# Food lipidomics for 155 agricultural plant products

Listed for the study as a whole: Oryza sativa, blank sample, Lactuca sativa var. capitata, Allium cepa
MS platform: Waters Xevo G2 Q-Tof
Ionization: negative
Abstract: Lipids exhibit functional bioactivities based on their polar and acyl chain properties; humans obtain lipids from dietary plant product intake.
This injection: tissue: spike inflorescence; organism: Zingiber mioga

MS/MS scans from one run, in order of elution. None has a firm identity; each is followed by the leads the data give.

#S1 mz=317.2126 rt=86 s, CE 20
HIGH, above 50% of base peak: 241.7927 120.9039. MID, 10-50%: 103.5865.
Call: Ion formula probably C20H29O3-. Another ion of the same compound would help confirm this. Much of the strong signal is not assigned to this ion.

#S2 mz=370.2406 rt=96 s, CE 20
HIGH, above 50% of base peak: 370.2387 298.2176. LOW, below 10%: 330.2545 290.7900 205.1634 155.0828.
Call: Ion formula probably C23H32NO3-. This scan alone may not settle the call. Estimated probability 0.82.
Peak assignments: 370.2387 C23H32NO3- precursor; 298.2176 C20H28NO- (C3H4O2 lost)
Candidates for C23H33NO3 [M-H]-, with the chance of each: C=CC1(C)C=C2CCC3C(C)(C(=O)NCCC(=O)O)CCCC3(C)C2=CC1 (0.20); CC(C)c1ccc2c(c1)CCC1C(C)(C(=O)NCCC(=O)O)CCCC21C (0.08); other (0.72)

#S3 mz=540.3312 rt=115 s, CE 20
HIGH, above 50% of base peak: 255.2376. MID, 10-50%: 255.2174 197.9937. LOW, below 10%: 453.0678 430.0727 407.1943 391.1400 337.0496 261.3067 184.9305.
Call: Ion formula probably C25H51NO9P-. This scan alone may not settle the call. Much of the strong signal is not assigned to this ion.

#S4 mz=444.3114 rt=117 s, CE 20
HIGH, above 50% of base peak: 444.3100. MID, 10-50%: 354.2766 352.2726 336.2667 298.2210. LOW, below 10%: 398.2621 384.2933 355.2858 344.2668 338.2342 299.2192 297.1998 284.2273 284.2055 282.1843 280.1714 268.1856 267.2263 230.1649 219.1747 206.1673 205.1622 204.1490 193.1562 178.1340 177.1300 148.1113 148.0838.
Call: Ion formula probably C27H42NO4-.

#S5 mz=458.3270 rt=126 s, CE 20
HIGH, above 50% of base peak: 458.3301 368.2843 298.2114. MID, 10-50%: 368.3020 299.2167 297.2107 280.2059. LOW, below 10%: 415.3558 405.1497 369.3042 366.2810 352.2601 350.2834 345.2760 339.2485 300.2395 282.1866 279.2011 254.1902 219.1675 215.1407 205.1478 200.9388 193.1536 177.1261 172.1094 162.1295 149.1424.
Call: Ion formula probably C28H44NO4-. This scan alone may not settle the call.

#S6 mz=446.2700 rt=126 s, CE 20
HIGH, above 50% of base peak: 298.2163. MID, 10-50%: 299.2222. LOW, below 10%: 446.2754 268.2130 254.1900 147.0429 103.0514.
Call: Likely formula C29H37NO3 ([M-H]-, ion C29H36NO3-). Estimated probability 0.77.
Peak assignments: 446.2754 C29H36NO3- precursor; 298.2163 C20H28NO-; 254.1900 C18H24N-
Candidates for C29H37NO3 [M-H]-, with the chance of each: CC(C)c1ccc2c(c1)CCC1C(C)(C(=O)NC(Cc3ccccc3)C(=O)O)CCCC21C (0.10); other (0.90)

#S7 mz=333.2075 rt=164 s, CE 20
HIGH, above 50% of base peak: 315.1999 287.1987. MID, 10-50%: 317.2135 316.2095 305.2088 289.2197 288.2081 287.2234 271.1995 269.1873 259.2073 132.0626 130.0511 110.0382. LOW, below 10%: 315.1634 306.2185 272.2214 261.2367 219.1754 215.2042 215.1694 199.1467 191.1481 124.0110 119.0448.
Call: Composition C20H29O4-; not identified further. This scan alone may not settle the call.

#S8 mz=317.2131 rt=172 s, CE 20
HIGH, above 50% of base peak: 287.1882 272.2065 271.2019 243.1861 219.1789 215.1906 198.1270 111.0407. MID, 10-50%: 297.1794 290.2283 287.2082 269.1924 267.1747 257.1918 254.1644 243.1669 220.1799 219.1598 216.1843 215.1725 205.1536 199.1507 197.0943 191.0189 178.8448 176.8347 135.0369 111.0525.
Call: Ion formula probably C20H29O3-. Much of the strong signal is not assigned to this ion.

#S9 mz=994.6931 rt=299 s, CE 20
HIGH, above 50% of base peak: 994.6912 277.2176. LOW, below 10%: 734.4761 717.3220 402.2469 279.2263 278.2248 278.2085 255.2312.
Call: [M-H]- of C59H98NO9P; a weak lead is CCC=CCC=CCC=CCCCCCCCC(=O)OCC(COP(=O)(O)OCCNC(=O)CCCC=CCC=CCC=CCC=CCCCCC)OC(=O)CCCCCCCC=CCC=CCCC or something close to it. Estimated probability 0.51.
Peak assignments: 994.6912 C59H97NO9P- precursor; 277.2176 C18H29O2-
Candidates for C59H98NO9P [M-H]-, with the chance of each: CCC=CCC=CCC=CCCCCCCCC(=O)OCC(COP(=O)(O)OCCNC(=O)CCCC=CCC=CCC=CCC=CCCCCC)OC(=O)CCCCCCCC=CCC=CCCC (0.30); CCCC=CCC=CCCCCCCCC(=O)OC(COC(=O)CCCCC=CCC=CCC=CCCCCC)COP(=O)(O)OCCNC(=O)CCCC=CCC=CCC=CCC=CCCCCC (0.17); CCC=CCC=CCC=CCC=CCC=CCC=CCCC(=O)NCCOP(=O)(O)OCC(COC(=O)CCCCCCCCCCCCC)OC(=O)CCCCC=CCC=CCC=CCCCCC (0.04); other (0.49)

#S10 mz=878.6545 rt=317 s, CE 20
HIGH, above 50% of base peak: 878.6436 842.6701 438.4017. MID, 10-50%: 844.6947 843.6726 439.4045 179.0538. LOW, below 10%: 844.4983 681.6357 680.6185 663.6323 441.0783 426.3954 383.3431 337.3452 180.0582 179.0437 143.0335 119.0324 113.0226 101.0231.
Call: Tentatively the lipid HexCer 42:1;O4 (C48H93NO10, [M+Cl]-). This scan alone may not settle the call. Estimated probability 0.57.
Peak assignments: 878.6436 C48H93ClNO10- precursor; 842.6701 C48H92NO10- (HCl lost); 426.3954 C26H52NO3-

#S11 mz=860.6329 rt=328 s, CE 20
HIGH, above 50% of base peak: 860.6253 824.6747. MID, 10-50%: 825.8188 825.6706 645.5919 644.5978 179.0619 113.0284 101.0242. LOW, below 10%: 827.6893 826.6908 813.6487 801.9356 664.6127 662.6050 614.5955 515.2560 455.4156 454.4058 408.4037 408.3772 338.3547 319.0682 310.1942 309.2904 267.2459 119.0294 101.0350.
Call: By mass alone: 101.0350 C3H5N2O2-, 101.0242 C4H5O3-. Formula: undetermined. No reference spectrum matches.

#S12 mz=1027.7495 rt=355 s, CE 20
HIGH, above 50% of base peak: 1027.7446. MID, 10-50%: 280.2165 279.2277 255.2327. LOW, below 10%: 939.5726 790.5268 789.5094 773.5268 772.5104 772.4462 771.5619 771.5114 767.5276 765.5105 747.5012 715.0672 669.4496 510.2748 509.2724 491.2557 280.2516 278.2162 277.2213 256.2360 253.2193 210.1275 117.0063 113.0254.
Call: Ion formula probably C61H103O12-.

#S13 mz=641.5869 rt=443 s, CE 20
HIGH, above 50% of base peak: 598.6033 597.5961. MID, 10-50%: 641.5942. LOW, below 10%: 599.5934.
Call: Ion formula probably C43H77O3-. Likely class: Benzene and substituted derivatives. Estimated probability 0.81.
Peak assignments: 641.5942 C43H77O3- precursor; 597.5961 C42H77O- (CO2 lost)
Candidates for C43H78O3 [M-H]-, with the chance of each: (2,3-dioctadecylphenyl) hydrogen carbonate, CCCCCCCCCCCCCCCCCCc1cccc(OC(=O)O)c1CCCCCCCCCCCCCCCCCC (0.13); other (0.87)

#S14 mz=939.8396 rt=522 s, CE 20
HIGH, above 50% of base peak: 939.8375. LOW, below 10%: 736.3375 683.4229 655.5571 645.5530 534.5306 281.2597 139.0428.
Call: Ion formula probably C61H111O6-. This scan alone may not settle the call.

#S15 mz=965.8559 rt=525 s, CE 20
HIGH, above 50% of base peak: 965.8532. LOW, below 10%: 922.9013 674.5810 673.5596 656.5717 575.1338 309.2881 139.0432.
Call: Ion formula probably C63H113O6-. This scan alone may not settle the call.

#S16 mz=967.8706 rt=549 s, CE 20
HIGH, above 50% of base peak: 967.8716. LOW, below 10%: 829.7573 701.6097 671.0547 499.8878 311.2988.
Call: Ion formula probably C63H115O6-. This scan alone may not settle the call.
